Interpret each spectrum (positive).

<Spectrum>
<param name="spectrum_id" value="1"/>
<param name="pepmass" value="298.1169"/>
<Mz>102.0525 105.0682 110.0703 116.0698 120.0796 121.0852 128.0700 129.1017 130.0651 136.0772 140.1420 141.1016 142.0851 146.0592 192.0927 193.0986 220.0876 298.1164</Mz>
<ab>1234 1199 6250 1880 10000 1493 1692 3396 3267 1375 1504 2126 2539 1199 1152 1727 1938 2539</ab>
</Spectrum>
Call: Formula candidates: C16H16N3O3+ 0.75. If right, neutral C16H15N3O3, [M+H]+. If C16H16N3O3+: fragment formulas: 193.0986 C15H13+, 146.0592 C9H8NO+, 130.0651 C9H8N+, 128.0700 C6H10NO2+, 116.0698 C5H10NO2+, 110.0703 C5H8N3+, 105.0682 C8H9+, 102.0525 C4H8NO2+. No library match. Retention 127 s.

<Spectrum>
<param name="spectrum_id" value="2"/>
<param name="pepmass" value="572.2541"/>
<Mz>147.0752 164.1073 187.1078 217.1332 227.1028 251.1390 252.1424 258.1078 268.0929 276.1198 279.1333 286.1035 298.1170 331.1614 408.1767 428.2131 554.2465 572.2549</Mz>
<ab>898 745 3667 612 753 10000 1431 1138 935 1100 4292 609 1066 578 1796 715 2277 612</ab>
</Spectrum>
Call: Precursor loses H2O to 554.2465. Formula candidates: C25H44NNaO10P+ 0.35. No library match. Retention 129 s.

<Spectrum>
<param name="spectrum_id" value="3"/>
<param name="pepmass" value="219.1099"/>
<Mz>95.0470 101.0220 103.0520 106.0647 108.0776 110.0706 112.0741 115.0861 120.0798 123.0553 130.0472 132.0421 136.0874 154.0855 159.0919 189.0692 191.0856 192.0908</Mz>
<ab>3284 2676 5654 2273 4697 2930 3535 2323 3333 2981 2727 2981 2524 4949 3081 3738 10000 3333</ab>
<assignment>"C6H7O+ (loss of C6H8N2O)" "" "C8H7+ (loss of C4H8N2O2)" "C7H8N+ (loss of C5H7NO2)" "" "" "C6H10NO+ (loss of C6H5NO)" "C5H11N2O+ (loss of C7H4O)" "" "C6H7N2O+ (loss of C6H8O)" "" "C8H6NO+ (loss of C4H9NO)" "" "C8H12NO2+ (loss of C4H3N)" "C10H11N2+ (loss of C2H4O2)" "" "" ""</assignment>
</Spectrum>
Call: Best ion formula, uncertain: C12H15N2O2+. This scan alone may not settle the call. Retention 134 s.

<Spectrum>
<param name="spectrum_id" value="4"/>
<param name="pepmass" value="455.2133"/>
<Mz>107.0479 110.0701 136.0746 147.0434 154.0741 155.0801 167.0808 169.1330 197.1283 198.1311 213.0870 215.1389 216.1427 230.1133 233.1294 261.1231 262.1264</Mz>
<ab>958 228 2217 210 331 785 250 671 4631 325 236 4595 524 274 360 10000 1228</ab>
<assignment>"C7H7O+" "" "C8H10NO+" "" "" "C7H11N2O2+" "" "C9H17N2O+" "C10H17N2O2+" "" "" "" "" "" "" "" ""</assignment>
</Spectrum>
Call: Ion C20H31N4O8+, likely [M+H]+ of C20H30N4O8; structure open. This scan alone may not settle the call. Retention 140 s.
Chance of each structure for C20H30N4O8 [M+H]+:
  CC(C)C(NC(=O)C1CCCN1C(=O)C(CCC(=O)O)NC(=O)C1CCC(=O)N1)C(=O)O (in silico), p=0.11
  none of these, p=0.89

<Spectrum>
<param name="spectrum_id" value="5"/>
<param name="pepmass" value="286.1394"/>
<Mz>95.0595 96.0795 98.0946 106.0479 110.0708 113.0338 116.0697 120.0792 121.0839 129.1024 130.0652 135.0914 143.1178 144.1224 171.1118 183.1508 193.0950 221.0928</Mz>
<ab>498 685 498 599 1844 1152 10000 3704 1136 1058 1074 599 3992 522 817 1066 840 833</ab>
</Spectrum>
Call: Fragments with one fitting formula: 116.0697 C5H10NO2+, 106.0479 C3H8NO3+. Formula candidates: C12H20N3O5+ 0.47. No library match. Retention 141 s.

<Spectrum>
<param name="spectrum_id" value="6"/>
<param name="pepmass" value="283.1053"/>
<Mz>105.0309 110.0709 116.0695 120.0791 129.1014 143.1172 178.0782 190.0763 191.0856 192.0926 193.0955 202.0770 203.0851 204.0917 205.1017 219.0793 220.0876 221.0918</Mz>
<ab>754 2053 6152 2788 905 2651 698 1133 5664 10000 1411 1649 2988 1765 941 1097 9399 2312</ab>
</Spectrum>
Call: The ion is C14H16N2NaO3+. This ion alone may not settle the call. Retention 142 s.

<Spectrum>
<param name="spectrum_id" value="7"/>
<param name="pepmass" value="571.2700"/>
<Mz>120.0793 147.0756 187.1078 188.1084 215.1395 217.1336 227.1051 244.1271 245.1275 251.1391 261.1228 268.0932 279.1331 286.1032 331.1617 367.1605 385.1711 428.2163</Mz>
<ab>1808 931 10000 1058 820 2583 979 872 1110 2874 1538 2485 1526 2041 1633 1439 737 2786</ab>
<assignment>"" "C5H11N2O3+" "C8H15N2O3+" "" "" "C13H17N2O+" "C15H15O2+" "C10H18N3O4+" "" "" "" "" "" "" "" "" "" ""</assignment>
</Spectrum>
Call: Best ion formula, uncertain: C24H39N6O10+. This scan alone may not settle the call. Retention 143 s.

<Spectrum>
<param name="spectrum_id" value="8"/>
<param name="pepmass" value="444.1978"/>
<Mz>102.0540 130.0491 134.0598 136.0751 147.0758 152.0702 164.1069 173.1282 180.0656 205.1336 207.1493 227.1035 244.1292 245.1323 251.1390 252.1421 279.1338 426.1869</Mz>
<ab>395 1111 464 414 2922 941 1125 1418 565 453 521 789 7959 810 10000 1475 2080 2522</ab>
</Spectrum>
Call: Precursor loses H2O to 426.1869. Formula candidates: C19H30N3O9+ 0.08. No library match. Retention 147 s.

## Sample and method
Species: Photorhabdus or Xenorhabdus
MS platform: impact
Preparation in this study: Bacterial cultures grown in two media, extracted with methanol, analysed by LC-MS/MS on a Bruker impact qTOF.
Sample metadata: extract: methanol; material: bacterial culture extract; method: Bruker impact qTOF LC-MS/MS
Data set: PhotoXeno Thai screen
